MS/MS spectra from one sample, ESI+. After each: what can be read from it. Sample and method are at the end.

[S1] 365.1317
365.1336:100[precursor] 363.1148:4 355.0793:13 345.1501:11 342.1459:7 324.2504:9 313.0938:7 233.0819:19[C13H13O4+] 212.0480:11 193.0468:9[C8H10NaO4+] 151.0949:16[C6H15O4+]
-> [M+Na]+ of C20H22O5; a weak lead is Di(propylene glycol) dibenzoate, CC(COCC(C)OC(=O)c1ccccc1)OC(=O)c1ccccc1 or something close to it. Another ion of the same compound would help confirm this. (p = 0.68). Retention time: 0.9 min.

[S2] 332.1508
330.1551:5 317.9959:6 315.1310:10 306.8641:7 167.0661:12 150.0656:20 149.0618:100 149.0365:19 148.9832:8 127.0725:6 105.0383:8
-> Ion formula probably C18H22NO5+. A better scan would help confirm this. Much of the strong signal is not assigned to this ion. Retention time: 2.0 min.

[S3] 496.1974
493.3539:9 493.1490:14 438.0290:20 348.1326:16[C14H22NO9+] 337.0923:12 317.1154:46 317.0566:16 306.9666:15 301.1295:7[C14H21O7+] 299.1283:15[C18H19O4+] 297.1086:12 281.1037:23 262.1105:14[C14H16NO4+] 197.0780:22 186.0190:10 185.1173:8[C10H17O3+] 185.0816:100[C9H13O4+] 185.0445:29[C8H9O5+] 167.0617:11 141.0505:14 115.0027:14[C4H3O4+] 103.0357:23
-> Ion C20H34NO13+, likely [M+NH4]+ of C20H30O13; structure open. A better scan would help confirm this. (p = 0.77). Retention time: 2.2 min.

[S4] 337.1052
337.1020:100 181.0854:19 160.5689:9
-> Likely Diethylene glycol dibenzoate, O=C(OCCOCCOC(=O)c1ccccc1)c1ccccc1 (C18H18O5, [M+Na]+). Likely class: Benzene and substituted derivatives. Another ion of the same compound would help confirm this. (p = 0.81). Retention time: 1.4 min.

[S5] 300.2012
289.0327:7 284.1911:4 284.1630:11 283.1759:100[C12H27O7+] 283.1164:13 283.0005:6 281.1447:5 267.0094:10 255.1823:4 248.0942:5 242.1241:5[C8H20NO7+] 223.1403:8 218.1184:5 212.9802:6 195.0922:4 183.1002:4[C10H15O3+] 177.1066:16 177.0645:6 133.0800:6 133.0608:5 133.0239:5 90.0651:6
-> Likely Hexaethylene glycol, OCCOCCOCCOCCOCCOCCO (C12H26O7, [M+NH4]+). A better scan would help confirm this. (p = 0.78). Retention time: 2.1 min.
Chance of each structure for C12H26O7 [M+NH4]+: 78% Hexaethylene glycol, OCCOCCOCCOCCOCCOCCO; 22% other

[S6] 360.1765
343.1456:8 310.8333:10 233.0702:6 164.0783:25 164.0571:27[C5H10NO5+] 163.0760:100[C10H11O2+] 163.0302:6 162.9881:7 105.0301:22
-> Ion formula C20H26NO5+; adduct and structure open. A better scan would help confirm this. (p = 0.95). Retention time: 0.9 min.

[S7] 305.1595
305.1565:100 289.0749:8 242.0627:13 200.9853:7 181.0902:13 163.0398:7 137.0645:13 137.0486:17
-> Ion formula probably C12H26NaO7+. Another ion of the same compound would help confirm this. Retention time: 2.0 min.

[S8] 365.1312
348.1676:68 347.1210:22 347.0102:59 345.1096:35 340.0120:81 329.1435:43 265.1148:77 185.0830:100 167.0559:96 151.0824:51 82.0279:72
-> Ion formula probably C20H22NaO5+. Another ion of the same compound would help confirm this. Retention time: 2.2 min.

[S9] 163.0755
163.0745:100[precursor] 145.0636:14[C10H9O+] 128.0339:12 127.0703:24 117.0780:4 105.0353:63[C7H5O+]
-> Ion formula probably C10H11O2+. Possibly formed in the source. (p = 0.60). Retention time: 0.9 min.

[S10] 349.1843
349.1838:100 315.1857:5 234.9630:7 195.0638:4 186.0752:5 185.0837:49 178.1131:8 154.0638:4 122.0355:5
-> Ion formula probably C14H30NaO8+. Another ion of the same compound would help confirm this. Retention time: 2.3 min.

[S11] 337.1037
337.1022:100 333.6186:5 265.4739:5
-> Ion formula probably C18H18NaO5+. A better scan would help confirm this. Retention time: 1.2 min.

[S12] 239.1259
239.1272:9[precursor] 216.9353:8 211.9391:8 164.0722:14 163.0766:100[C10H11O2+] 117.0921:18[C6H13O2+] 105.0355:12 95.0854:6[C7H11+] 95.0624:4 83.0883:10
-> Ion C13H19O4+, likely [M+H]+ of C13H18O4; structure open. A better scan would help confirm this. (p = 0.89). Retention time: 0.9 min.

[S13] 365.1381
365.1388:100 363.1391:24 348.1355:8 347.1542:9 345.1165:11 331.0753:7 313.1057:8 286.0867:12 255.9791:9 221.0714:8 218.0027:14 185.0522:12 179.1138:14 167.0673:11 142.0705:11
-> Ion formula probably C20H22NaO5+. Another ion of the same compound would help confirm this. Retention time: 2.1 min.

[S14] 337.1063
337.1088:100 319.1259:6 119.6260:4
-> Ion formula probably C20H17O5+. A better scan would help confirm this. Retention time: 1.7 min.

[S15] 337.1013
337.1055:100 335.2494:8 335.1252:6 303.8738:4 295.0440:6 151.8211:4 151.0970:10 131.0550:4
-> Ion formula probably C18H18NaO5+. Another ion of the same compound would help confirm this. Retention time: 1.7 min.

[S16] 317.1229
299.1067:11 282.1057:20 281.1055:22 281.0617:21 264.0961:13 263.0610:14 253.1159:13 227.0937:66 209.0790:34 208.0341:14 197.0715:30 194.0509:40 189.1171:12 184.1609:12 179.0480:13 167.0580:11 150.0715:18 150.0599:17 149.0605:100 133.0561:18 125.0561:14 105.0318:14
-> Ion formula C14H21O8+; adduct and structure open. A better scan would help confirm this. Much of the strong signal is not assigned to this ion. Retention time: 2.3 min.

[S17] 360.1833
282.9805:12 164.9109:11 164.0826:15 163.0759:100[C10H11O2+] 163.0468:16 127.0381:5[C6H7O3+]
-> [M+NH4]+ of C20H22O5; a weak lead is Di(propylene glycol) dibenzoate, CC(COCC(C)OC(=O)c1ccccc1)OC(=O)c1ccccc1 or something close to it. A better scan would help confirm this. (p = 0.58). Retention time: 0.9 min.
Chance of each structure for C20H22O5 [M+NH4]+: 26% Di(propylene glycol) dibenzoate, CC(COCC(C)OC(=O)c1ccccc1)OC(=O)c1ccccc1; 9% 2-(2-benzoyloxypropoxy)propyl benzoate, CC(COC(=O)c1ccccc1)OCC(C)OC(=O)c1ccccc1; 8% 2-(1-benzoyloxypropan-2-yloxy)propyl benzoate, CC(COC(=O)c1ccccc1)OC(C)COC(=O)c1ccccc1; 6% 3-(3-benzoyloxypropoxy)propyl benzoate, O=C(OCCCOCCCOC(=O)c1ccccc1)c1ccccc1; 51% other

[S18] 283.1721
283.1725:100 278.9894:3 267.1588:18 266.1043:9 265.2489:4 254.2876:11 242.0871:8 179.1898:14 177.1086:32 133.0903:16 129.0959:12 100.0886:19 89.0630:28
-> Ion formula C12H27O7+; adduct and structure open. A better scan would help confirm this. Much of the strong signal is not assigned to this ion. Retention time: 2.1 min.

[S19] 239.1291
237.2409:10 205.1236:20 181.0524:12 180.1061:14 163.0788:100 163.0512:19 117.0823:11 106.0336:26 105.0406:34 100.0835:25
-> Ion formula C13H19O4+; adduct and structure open. A better scan would help confirm this. Much of the strong signal is not assigned to this ion. Retention time: 0.9 min.

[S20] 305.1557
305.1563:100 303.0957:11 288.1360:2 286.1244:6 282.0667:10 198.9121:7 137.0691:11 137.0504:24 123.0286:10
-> Ion formula probably C12H26NaO7+. Another ion of the same compound would help confirm this. Retention time: 2.1 min.

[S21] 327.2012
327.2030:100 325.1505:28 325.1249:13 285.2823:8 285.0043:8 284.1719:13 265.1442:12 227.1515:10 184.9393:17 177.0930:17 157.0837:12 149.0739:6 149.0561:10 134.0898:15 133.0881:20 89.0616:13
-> Ion formula C14H31O8+; adduct and structure open. A better scan would help confirm this. Retention time: 2.3 min.

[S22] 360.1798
347.1798:6 343.1075:21 343.0758:5 319.7763:7 308.0580:10 243.0999:8[C15H15O3+] 219.1267:11 197.0685:8 182.0357:11 181.0547:35 181.0334:36 180.9671:7 167.0412:9 164.0578:10 163.0739:100[C10H11O2+] 105.0347:12[C7H5O+]
-> [M+NH4]+ of C20H22O5; best candidate, uncertain: Di(propylene glycol) dibenzoate, CC(COCC(C)OC(=O)c1ccccc1)OC(=O)c1ccccc1. A better scan would help confirm this. (p = 0.56). Retention time: 2.2 min.
Chance of each structure for C20H22O5 [M+NH4]+: 56% Di(propylene glycol) dibenzoate, CC(COCC(C)OC(=O)c1ccccc1)OC(=O)c1ccccc1; 9% 3-(3-benzoyloxypropoxy)propyl benzoate, O=C(OCCCOCCCOC(=O)c1ccccc1)c1ccccc1; 9% 2-(2-benzoyloxypropoxy)propyl benzoate, CC(COC(=O)c1ccccc1)OCC(C)OC(=O)c1ccccc1; 26% other

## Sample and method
Sample origin: Homo sapiens
Instrument: maXis
Preparation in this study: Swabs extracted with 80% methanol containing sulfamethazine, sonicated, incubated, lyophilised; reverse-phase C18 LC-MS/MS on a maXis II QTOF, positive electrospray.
Treatment: decomposition of donor body outdoors
Method: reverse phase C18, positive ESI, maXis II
Clinical group: deceased
Material: skin swab
Extract: 80% methanol
Data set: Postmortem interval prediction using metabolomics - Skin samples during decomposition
